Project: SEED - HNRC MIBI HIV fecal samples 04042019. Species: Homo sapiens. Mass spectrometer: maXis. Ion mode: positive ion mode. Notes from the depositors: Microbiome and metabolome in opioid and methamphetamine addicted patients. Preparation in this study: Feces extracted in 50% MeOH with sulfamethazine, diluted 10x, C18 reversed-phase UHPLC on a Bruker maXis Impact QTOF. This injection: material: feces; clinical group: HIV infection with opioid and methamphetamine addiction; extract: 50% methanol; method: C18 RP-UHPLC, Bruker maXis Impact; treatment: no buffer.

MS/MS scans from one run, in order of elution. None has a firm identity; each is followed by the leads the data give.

Spectrum(SpectrumId="S1", RtS=318, Precursor=464.1264, mzs=[143.0053,202.0488,342.0324,360.0425,361.0464,362.0404,363.0444,378.0533,379.0565,380.0498,446.1157,447.1185,448.1137,464.1259], intensities=[4,4,9,100,18,28,5,37,8,12,61,17,19,29], assignment=["C7H5ClF+","","","C18H12ClFNO4+","","C17H13ClNO6+","","C18H14ClFNO5+","","","C23H22ClFNO5+","","","precursor"])
Call: The ion is C23H24ClFNO6+. Class: Quinolines and derivatives.

Spectrum(SpectrumId="S2", RtS=318, Precursor=593.3326, mzs=[124.0747,180.1012,181.1044,303.1693,304.1727,343.1658,344.1708,468.2471,469.2510], intensities=[5,100,10,47,11,15,9,7,4], assignment=["C7H10NO+","C10H14NO2+","","C17H23N2O3+","","C22H21N3O+•","","C26H34N3O5+",""])
Call: [M+H]+ of C33H44N4O6; best candidate, uncertain: Urobilinogen, CCC1=C(C)C(Cc2[nH]c(Cc3[nH]c(CC4NC(=O)C(C)=C4CC)c(C)c3CCC(=O)O)c(CCC(=O)O)c2C)NC1=O.
Chance of each structure for C33H44N4O6 [M+H]+: Urobilinogen, CCC1=C(C)C(Cc2[nH]c(Cc3[nH]c(CC4NC(=O)C(C)=C4CC)c(C)c3CCC(=O)O)c(CCC(=O)O)c2C)NC1=O, p=65% | CCC1=C(C)C(Cc2[nH]c(Cc3[nH]c(CC4NC(=O)C(CC)=C4C)c(C)c3CCC(=O)O)c(CCC(=O)O)c2C)NC1=O, p=6% | other, p=29%

Spectrum(SpectrumId="S3", RtS=323, Precursor=486.1072, mzs=[92.0469,126.0543,156.0102,162.1120,163.1186,166.0898,171.1151,216.1003,255.2097,273.2195,324.1633,343.1632,400.0324,402.0347,426.1990,442.1184,444.1138,483.2553,486.1070], intensities=[2,1,12,38,2,1,2,3,1,2,4,3,6,2,5,6,2,1,100], assignment=["C4H7NNa+","","","C7H16NO3+","","","","","","","","","C18H13ClFNNaO5+","","","C22H23ClFNNaO4+","","","precursor"])
Call: C23H23ClFNNaO6+; most likely C23H23ClFNO6 as [M+Na]+. No structure assigned. This ion alone may not settle the call.

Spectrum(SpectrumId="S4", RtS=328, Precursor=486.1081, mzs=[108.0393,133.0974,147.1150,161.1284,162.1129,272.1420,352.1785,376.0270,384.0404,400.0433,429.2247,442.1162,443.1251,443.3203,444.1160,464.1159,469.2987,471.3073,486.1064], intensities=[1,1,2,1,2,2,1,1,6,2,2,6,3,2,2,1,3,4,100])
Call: The ion is C23H23ClFNNaO6+. This ion alone may not settle the call.

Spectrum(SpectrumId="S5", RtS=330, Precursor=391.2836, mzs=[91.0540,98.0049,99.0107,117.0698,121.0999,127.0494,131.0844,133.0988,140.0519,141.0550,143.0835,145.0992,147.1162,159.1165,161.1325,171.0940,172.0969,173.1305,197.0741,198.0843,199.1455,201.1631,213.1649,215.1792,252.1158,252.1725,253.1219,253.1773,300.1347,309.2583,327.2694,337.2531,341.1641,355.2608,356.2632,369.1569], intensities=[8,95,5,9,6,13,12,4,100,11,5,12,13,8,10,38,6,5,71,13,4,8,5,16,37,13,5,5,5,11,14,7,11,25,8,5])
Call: The ion is C24H39O4+. This scan alone may not settle the call. Some main peaks are unassigned, so the spectrum may be mixed.

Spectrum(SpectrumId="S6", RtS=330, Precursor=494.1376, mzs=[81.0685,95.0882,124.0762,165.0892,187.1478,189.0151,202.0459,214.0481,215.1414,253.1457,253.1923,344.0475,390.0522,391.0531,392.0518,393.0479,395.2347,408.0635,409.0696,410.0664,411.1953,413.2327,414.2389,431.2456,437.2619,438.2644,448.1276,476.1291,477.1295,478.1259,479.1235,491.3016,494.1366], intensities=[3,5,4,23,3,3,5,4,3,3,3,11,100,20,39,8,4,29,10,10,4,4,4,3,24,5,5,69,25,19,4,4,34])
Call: Tentative formulas, best first: C22H25FN3O7S+ (65% of fragment height). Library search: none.

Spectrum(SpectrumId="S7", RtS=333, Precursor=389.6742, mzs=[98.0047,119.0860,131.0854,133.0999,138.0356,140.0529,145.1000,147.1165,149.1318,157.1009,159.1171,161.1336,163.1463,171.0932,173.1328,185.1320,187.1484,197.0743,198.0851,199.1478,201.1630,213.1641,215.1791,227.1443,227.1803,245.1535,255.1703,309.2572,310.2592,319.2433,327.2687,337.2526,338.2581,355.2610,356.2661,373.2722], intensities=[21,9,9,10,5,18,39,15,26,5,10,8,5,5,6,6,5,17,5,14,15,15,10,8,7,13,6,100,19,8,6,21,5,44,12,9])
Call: Fragments with one fitting formula: 157.1009 C12H13+, 149.1318 C11H17+, 147.1165 C11H15+, 145.1000 C11H13+, 133.0999 C10H13+, 131.0854 C10H11+. Formula: undetermined. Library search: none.

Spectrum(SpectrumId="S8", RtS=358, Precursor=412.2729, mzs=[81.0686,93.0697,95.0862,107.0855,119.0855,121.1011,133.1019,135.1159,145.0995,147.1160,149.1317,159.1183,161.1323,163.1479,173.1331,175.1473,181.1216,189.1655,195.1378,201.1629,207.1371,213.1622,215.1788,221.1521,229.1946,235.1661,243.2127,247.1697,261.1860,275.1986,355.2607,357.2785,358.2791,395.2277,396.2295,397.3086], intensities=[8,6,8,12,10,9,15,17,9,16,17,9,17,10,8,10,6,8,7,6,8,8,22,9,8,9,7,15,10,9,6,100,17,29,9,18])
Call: Fragments with one fitting formula: 163.1479 C12H19+, 161.1323 C12H17+, 149.1317 C11H17+, 147.1160 C11H15+, 135.1159 C10H15+, 121.1011 C9H13+, 119.0855 C9H11+, 107.0855 C8H11+, 93.0697 C7H9+. Formula: undetermined. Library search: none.

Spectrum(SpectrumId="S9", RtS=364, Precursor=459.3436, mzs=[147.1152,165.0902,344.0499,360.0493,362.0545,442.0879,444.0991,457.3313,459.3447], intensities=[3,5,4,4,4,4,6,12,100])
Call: Best ion formula, uncertain: C29H47O4+. This scan alone may not settle the call.

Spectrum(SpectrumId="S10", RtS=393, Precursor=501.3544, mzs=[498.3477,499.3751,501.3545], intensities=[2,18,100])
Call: The ion is C29H50NaO5+. This ion alone may not settle the call.

Spectrum(SpectrumId="S11", RtS=397, Precursor=433.3296, mzs=[113.0578,119.0854,121.0992,133.0999,135.1189,137.0586,145.1016,147.1167,149.1307,157.0983,159.1170,161.1328,165.0931,173.1328,187.1488,213.1639,253.1951,254.1952,255.2098,256.2151,271.2029,272.2098,273.2214,274.2230,357.2799,358.2809,415.3207,416.3239,433.3277], intensities=[4,3,6,3,3,3,5,12,4,6,13,8,6,7,4,3,11,3,100,21,19,3,83,16,9,3,17,4,6], assignment=["","","","","","","","C11H15+","","","C12H15+","C12H17+","","","","","","","C19H27+","","","","C19H29O+","","","","C27H43O3+","","precursor"])
Call: C27H45O4+; most likely C27H46O5 as [M+H-H2O]+. No structure assigned. Class: Steroids and steroid derivatives. This scan alone may not settle the call.

Spectrum(SpectrumId="S12", RtS=398, Precursor=433.3309, mzs=[85.0663,95.0486,107.0846,121.1010,133.1022,135.1151,137.0616,145.0996,147.1149,149.1314,157.0998,159.1182,161.1319,163.1127,165.0912,173.1306,199.1448,211.1470,227.1784,253.1935,254.2006,255.2101,256.2140,257.2187,271.2054,272.2092,273.2211,274.2209,284.2469,285.2568,357.2798,397.3041,413.3024,414.2999,415.3171,416.3223], intensities=[6,5,11,11,10,8,4,14,27,5,12,6,26,9,8,11,4,5,4,41,8,91,17,9,44,11,100,27,5,4,6,5,6,4,18,12], assignment=["","C6H7O+","C8H11+","C9H13+","","","","C11H13+","","C11H17+","C12H13+","","C12H17+","","C10H13O2+","","","C16H19+","C17H23+","","","C19H27+","","","C19H27O+","","C19H29O+","","","C21H33+","","","","","C27H43O3+",""])
Call: C27H45O4+; most likely C27H46O5 as [M+H-H2O]+. No structure assigned. This scan alone may not settle the call.

Spectrum(SpectrumId="S13", RtS=400, Precursor=433.3303, mzs=[121.1013,123.1150,135.1188,147.1163,157.1004,159.1169,161.1333,171.1151,253.1952,255.2118,256.2119,271.2056,273.2203,274.2225,275.1993,357.2811,413.3085,415.3196,433.3301], intensities=[7,8,6,22,8,10,10,9,19,72,23,30,100,16,5,12,5,16,6], assignment=["C9H13+","","","C11H15+","C12H13+","C12H15+","","","","","","C19H27O+","C19H29O+","","C18H27O2+","","","C27H43O3+","precursor"])
Call: C27H45O4+; most likely C27H46O5 as [M+H-H2O]+. No structure assigned. This scan alone may not settle the call.

Spectrum(SpectrumId="S14", RtS=426, Precursor=417.3370, mzs=[137.0595,139.0647,163.0741,164.0783,165.0917,177.0896,203.1051,207.0996,321.2067,334.0659], intensities=[100,7,6,5,18,8,6,14,5,9], assignment=["C8H9O2+","","C10H11O2+","","","C11H13O2+","C13H15O2+","C12H15O3+","",""])
Call: Best ion formula, uncertain: C27H45O3+. This scan alone may not settle the call.

Spectrum(SpectrumId="S15", RtS=426, Precursor=445.3672, mzs=[109.0994,135.1212,137.0939,165.0904,166.0918,344.0467,346.0396,362.0580,430.1190,443.3076], intensities=[5,4,10,100,8,31,4,14,22,10], assignment=["","","","C10H13O2+","","","","","",""])
Call: C29H49O3+; most likely C29H48O3 as [M+H]+. No structure assigned. This scan alone may not settle the call.
Chance of each structure for C29H48O3 [M+H]+: Cc1c(C)c2c(c(C)c1O)CCC(C)(CCCC(C)CCCC(C)CCCC(C)C=O)O2 (in silico), p=7% | Cc1c(C)c2c(c(C)c1O)CC(=O)C(C)(CCCC(C)CCCC(C)CCCC(C)C)O2, p=4% | Cc1c(C)c2c(c(C)c1O)CCC(C)(CCCC(C)CCCC(C)CCCC1(C)CO1)O2 (in silico), p=3% | other, p=86%

Spectrum(SpectrumId="S16", RtS=429, Precursor=427.3574, mzs=[137.0956,159.1192,165.0900,166.0943,205.1195,311.2794], intensities=[9,5,100,11,8,6], assignment=["C9H13O+","","C10H13O2+","","",""])
Call: C29H47O2+; most likely C29H46O2 as [M+H]+. No structure assigned.
Chance of each structure for C29H46O2 [M+H]+: CC(C)=CCCC(C)=CCCC(C)CCCC1(C)CCc2c(C)c(O)c(C)c(C)c2O1, p=44% | CC(C)=CCCC(C)=CCCC(C)=CCCC(C)CCc1c(C)c(O)c(C)c(C)c1O, p=8% | other, p=48%
